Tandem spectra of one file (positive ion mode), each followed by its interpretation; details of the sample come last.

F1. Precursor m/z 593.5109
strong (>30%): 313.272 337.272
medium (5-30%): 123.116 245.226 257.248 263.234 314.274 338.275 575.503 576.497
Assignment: Tentative composition C37H69O5+. tR 11.3 min.
Assigned peaks: 575.503 = C37H67O4+ (loss of H2O); 337.272 = C21H37O3+; 313.272 = C19H37O3+; 257.248 = C16H33O2+; 245.226 = C18H29+; 123.116 = C9H15+

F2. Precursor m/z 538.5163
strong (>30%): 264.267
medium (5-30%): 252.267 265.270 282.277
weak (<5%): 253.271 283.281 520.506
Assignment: The ion is C34H68NO3+. A better scan would help confirm this. tR 11.5 min.

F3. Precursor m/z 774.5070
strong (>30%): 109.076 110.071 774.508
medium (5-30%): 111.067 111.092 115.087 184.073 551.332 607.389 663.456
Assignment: Tentative composition C44H73NO8P+. A better scan would help confirm this. tR 11.9 min.

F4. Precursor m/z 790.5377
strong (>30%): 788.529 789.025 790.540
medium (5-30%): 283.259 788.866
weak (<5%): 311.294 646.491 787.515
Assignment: Tentative composition C45H77NO8P+. A better scan would help confirm this. tR 12.6 min.

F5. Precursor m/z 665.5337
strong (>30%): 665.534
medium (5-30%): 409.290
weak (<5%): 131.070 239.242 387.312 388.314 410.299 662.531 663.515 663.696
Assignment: Tentative formulas, best first: C38H74NaO7+, score 0.17. tR 12.4 min.

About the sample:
Source given for the study: food metagenome
Acquired on: maXis
Sample: extract: ethanol-water; method: C18 reverse phase, positive ESI, maXis Impact HD; material: food
Dataset: GFOP - Food - Plate1-26;28
Tags: Food, Global FoodOmics, GFOP, Beverage
